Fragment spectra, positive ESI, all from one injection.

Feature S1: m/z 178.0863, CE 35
56.0496 : 740 [C3H6N+]
57.0530 : 656
58.9952 : 21
74.0603 : 32 [C3H8NO+]
77.0389 : 32 [C6H5+]
96.9377 : 19
102.0550 : 460 [C4H8NO2+ loss of C6H4]
103.0584 : 680
104.0498 : 28
114.9483 : 32
117.0574 : 21
118.0652 : 24
124.0756 : 27
132.0445 : 166 [C8H6NO+ loss of C2H6O]
132.0655 : 21
132.0805 : 30
132.0855 : 27
133.0689 : 22
134.0965 : 59 [C9H12N+ loss of CO2]
150.0917 : 36 [C9H12NO+ loss of CO]
168.0655 : 50
178.0863 : 999 [C10H12NO2+ (precursor)]
Result: Best ion formula, uncertain: C10H12NO2+. Estimated probability 0.67. The spectrum may be mixed. RT 1.6 min.

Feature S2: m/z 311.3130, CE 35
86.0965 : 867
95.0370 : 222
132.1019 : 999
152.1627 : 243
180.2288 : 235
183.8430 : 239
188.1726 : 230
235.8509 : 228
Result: Low-mass fragments fit 86.0965 C5H12N+. Often a marker: 86.0965 (leucine or isoleucine immonium); isomers are possible. RT 1.8 min.

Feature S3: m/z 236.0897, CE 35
56.0496 : 690 [C3H6N+]
57.0530 : 386
60.0445 : 32
74.0602 : 103 [C3H8NO+]
75.0635 : 51
86.0602 : 137 [C4H8NO+]
87.0635 : 101
88.0394 : 63 [C3H6NO2+]
89.0429 : 40
102.0551 : 999 [C4H8NO2+]
103.0584 : 841
114.0551 : 49 [C5H8NO2+]
115.0583 : 74
132.0657 : 268 [C5H10NO3+]
133.0691 : 326
144.0850 : 33
160.0606 : 140 [C6H10NO4+ loss of C4H5Na]
161.0640 : 363
189.0872 : 21
190.0906 : 185
218.0856 : 94
Result: Best ion formula, uncertain: C10H15NNaO4+. This ion alone may not settle the call. Estimated probability 0.70. The spectrum may be mixed. RT 1.6 min.

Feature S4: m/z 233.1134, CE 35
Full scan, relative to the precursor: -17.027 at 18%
56.0496 : 64 [C3H6N+]
69.0336 : 79 [C4H5O+]
70.0652 : 87 [C4H8N+]
84.0445 : 999 [C4H6NO+]
84.0810 : 49 [C5H10N+]
86.0602 : 181 [C4H8NO+]
91.0417 : 39
96.0446 : 75 [C5H6NO+]
100.1122 : 43 [C6H14N+]
102.0551 : 77 [C4H8NO2+]
104.0706 : 689 [C4H10NO2+]
130.0501 : 204 [C5H8NO3+]
141.9968 : 44
142.0498 : 160 [C6H8NO3+ loss of C3H9NO2]
152.0702 : 113 [C8H10NO2+ loss of CH7NO3]
154.9420 : 53
159.0612 : 42
170.0812 : 273 [C8H12NO3+ loss of CH5NO2]
198.0760 : 99 [C9H12NO4+ loss of H2O + NH3]
216.0866 : 167 [C9H14NO5+ loss of NH3]
226.1569 : 40
233.1123 : 66 [C9H17N2O5+ (precursor)]
Result: [M+H]+ of C9H16N2O5; best candidate, uncertain: CC(CNC(=O)CCC(N)C(=O)O)C(=O)O. Estimated probability 0.53. RT 1.7 min.
Candidates for C9H16N2O5 [M+H]+, with the chance of each: CC(CNC(=O)CCC(N)C(=O)O)C(=O)O (0.53) | gamma-Glutamyl-GABA, NC(CCC(=O)NCCCC(=O)O)C(=O)O (0.14) | something else (0.33)

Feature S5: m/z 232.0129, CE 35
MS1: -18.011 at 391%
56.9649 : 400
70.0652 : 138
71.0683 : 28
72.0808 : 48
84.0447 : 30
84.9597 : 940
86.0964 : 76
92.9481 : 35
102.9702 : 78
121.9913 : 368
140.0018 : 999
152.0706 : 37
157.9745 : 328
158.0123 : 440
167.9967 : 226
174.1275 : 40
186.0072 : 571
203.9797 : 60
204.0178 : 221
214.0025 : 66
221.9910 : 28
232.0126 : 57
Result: Reads as calcium adduct ion (CaC6H10NO6+). Estimated probability 0.95. RT 1.6 min.

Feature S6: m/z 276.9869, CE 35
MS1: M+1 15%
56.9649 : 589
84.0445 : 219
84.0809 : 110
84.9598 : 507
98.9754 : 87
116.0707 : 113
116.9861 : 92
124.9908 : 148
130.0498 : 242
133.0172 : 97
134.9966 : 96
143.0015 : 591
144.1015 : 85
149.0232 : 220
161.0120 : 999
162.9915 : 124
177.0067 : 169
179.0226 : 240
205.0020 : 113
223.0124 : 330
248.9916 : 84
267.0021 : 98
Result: Reads as calcium adduct ion (CaC7H9O9+). Estimated probability 0.80. RT 1.6 min.

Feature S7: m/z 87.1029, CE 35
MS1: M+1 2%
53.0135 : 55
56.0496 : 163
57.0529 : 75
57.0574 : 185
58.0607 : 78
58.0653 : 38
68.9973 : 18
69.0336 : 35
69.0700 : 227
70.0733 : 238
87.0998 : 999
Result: Low-mass fragments fit 58.0653 C3H8N+. RT 1.9 min.

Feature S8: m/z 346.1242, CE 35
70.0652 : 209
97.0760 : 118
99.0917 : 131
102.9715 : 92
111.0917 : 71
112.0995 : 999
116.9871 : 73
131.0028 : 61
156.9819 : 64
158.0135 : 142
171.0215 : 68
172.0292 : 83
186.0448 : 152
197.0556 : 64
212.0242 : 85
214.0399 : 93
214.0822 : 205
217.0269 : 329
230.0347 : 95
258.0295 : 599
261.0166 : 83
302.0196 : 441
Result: Low-mass fragments fit 111.0917 C6H11N2+, 99.0917 C5H11N2+, 97.0760 C5H9N2+, 70.0652 C4H8N+. Often a marker: 70.0652 (proline immonium); isomers are possible. The spectrum may be mixed. RT 2.0 min.

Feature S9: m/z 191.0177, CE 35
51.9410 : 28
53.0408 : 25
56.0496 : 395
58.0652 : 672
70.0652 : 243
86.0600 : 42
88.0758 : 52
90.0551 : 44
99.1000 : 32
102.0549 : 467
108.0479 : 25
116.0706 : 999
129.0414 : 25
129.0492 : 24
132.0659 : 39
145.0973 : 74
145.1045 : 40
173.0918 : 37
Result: Composition C5H4N4NaO3+; not identified further. This ion alone may not settle the call. Some main peaks are unassigned, so the spectrum may be mixed. The spectrum may be mixed. RT 1.8 min.

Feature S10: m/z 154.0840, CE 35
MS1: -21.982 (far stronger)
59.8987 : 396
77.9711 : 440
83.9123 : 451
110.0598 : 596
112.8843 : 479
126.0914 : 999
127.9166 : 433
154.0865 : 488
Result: Composition C6H13NNaO2+; not identified further. This ion alone may not settle the call. RT 1.9 min.

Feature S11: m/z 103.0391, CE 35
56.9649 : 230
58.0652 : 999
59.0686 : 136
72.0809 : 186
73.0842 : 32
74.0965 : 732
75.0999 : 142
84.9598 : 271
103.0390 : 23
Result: Best ion formula, uncertain: C4H7O3+. Possibly formed in the source. The spectrum may be mixed. RT 1.6 min.

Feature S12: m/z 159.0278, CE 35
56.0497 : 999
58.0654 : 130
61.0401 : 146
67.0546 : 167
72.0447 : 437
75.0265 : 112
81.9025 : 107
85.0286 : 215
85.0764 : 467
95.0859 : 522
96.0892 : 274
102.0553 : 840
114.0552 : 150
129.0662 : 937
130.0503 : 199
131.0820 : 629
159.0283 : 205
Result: Best ion formula, uncertain: C5H4N4NaO+. This ion alone may not settle the call. Some main peaks are unassigned, so the spectrum may be mixed. The spectrum may be mixed. RT 1.8 min.

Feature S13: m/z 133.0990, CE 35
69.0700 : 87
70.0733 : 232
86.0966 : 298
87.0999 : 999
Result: Low-mass fragments fit 86.0966 C5H12N+, 69.0700 C5H9+. Often a marker: 86.0966 (leucine or isoleucine immonium); isomers are possible. The spectrum may be mixed. RT 1.7 min.

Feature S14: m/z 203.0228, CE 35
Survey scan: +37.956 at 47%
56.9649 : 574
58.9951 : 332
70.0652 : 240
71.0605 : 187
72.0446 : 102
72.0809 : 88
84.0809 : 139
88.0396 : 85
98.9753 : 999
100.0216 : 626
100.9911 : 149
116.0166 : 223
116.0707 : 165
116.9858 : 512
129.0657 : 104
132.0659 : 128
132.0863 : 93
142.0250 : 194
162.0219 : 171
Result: Losses from the precursor: C6H10O4 to 56.9649. Low-mass fragments fit 88.0396 C3H6NO2+, 72.0446 C3H6NO+, 71.0605 C3H7N2+, 70.0652 C4H8N+. Often a marker: 70.0652 (proline immonium); isomers are possible. RT 2.0 min.

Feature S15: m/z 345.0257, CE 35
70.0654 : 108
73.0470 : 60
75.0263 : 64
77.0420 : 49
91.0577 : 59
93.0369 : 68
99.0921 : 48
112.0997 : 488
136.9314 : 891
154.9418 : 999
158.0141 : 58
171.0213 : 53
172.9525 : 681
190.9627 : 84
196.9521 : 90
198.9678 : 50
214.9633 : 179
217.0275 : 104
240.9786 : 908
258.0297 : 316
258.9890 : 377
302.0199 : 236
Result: Losses from the precursor: HNCO to 302.0199. Low-mass fragments fit 70.0654 C4H8N+. RT 2.0 min.

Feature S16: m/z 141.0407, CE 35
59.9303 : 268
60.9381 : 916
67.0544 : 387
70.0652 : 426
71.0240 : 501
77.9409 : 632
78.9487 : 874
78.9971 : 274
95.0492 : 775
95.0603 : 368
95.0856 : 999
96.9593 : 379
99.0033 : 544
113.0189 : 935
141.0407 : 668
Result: Composition C4H5N4O2+; not identified further. Possibly formed in the source. Some main peaks are unassigned, so the spectrum may be mixed. RT 1.8 min.

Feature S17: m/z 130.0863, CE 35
56.0496 : 123 [C3H6N+ loss of C3H6O2]
84.0445 : 999 [C4H6NO+ loss of C2H6O]
Result: [M+H]+ of C6H11NO2; best candidate, uncertain: Pipecolic acid, O=C(O)C1CCCCN1. Estimated probability 0.65. The spectrum may be mixed. RT 1.6 min.
Candidates for C6H11NO2 [M+H]+, with the chance of each: Pipecolic acid, O=C(O)C1CCCCN1 (0.65) | something else (0.35)

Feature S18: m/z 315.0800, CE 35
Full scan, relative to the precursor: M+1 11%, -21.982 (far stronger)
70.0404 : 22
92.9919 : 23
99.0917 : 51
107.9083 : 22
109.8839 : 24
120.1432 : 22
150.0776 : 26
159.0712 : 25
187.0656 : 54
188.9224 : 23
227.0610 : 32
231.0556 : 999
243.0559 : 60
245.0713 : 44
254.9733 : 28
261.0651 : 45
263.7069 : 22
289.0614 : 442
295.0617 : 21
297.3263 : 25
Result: Composition C10H16N2NaO8+; not identified further. This scan alone may not settle the call. Some main peaks are unassigned, so the spectrum may be mixed. RT 2.0 min.

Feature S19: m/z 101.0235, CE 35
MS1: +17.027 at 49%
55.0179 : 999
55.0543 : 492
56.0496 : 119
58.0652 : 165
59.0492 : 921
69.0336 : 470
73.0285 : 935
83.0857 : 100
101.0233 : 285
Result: Composition C4H5O3+; not identified further. RT 1.9 min.

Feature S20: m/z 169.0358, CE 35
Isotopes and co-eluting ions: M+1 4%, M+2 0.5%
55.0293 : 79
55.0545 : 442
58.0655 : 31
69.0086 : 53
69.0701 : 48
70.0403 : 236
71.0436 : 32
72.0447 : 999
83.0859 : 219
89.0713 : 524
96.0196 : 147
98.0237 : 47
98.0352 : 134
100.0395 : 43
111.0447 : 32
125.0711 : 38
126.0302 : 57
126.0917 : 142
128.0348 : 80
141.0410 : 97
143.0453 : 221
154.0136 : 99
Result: Composition C5H5N4O3+; not identified further. This scan alone may not settle the call. Some main peaks are unassigned, so the spectrum may be mixed. RT 1.8 min.

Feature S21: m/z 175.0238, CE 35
55.0179 : 45 [C3H3O+]
56.9649 : 296
68.9972 : 999 [C3HO2+]
70.0652 : 58
72.0809 : 151
84.9597 : 183
86.0059 : 40
86.0602 : 28
87.0077 : 97 [C3H3O3+ loss of C3H4O3]
88.0216 : 57
98.0601 : 27
100.9911 : 37
103.0213 : 36
111.0077 : 270 [C5H3O3+ loss of CH2O2 + H2O]
114.0549 : 45
115.0024 : 28
121.0280 : 26
129.0182 : 208 [C5H5O4+ loss of CH2O2]
130.0330 : 53
139.0025 : 215
139.0389 : 62
157.0132 : 28
Result: Likely formula C6H6O6 ([M+H]+, ion C6H7O6+). Estimated probability 0.82. The spectrum may be mixed. RT 1.7 min.
Candidates, with the chance of each: 3,4-dihydroxyhexa-2,4-dienedioic acid, O=C(O)C=C(O)C(O)=CC(=O)O as [M+H]+ (0.17) | Citric acid, O=C(O)CC(O)(CC(=O)O)C(=O)O as [M+H-H2O]+ (0.10) | Aconitic acid, O=C(O)C=C(CC(=O)O)C(=O)O as [M+H]+ (0.09) | 2,4-dioxohexanedioic acid, O=C(O)CC(=O)CC(=O)C(=O)O as [M+H]+ (in silico) (0.03) | something else (0.61)

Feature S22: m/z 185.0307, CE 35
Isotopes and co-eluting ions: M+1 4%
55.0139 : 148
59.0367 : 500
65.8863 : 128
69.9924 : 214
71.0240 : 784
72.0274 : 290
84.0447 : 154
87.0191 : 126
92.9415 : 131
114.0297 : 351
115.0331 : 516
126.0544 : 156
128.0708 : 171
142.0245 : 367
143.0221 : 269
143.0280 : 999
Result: Likely formula C5H4N4O4 ([M+H]+, ion C5H5N4O4+). Some main peaks are unassigned, so the spectrum may be mixed. RT 1.8 min.

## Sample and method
Instrument: Thermo Orbitrap ID-X tribrid
Run type: pooled QC
Sample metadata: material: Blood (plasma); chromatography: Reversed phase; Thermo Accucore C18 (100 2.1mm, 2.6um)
Project: Metabolomics of COVID patients
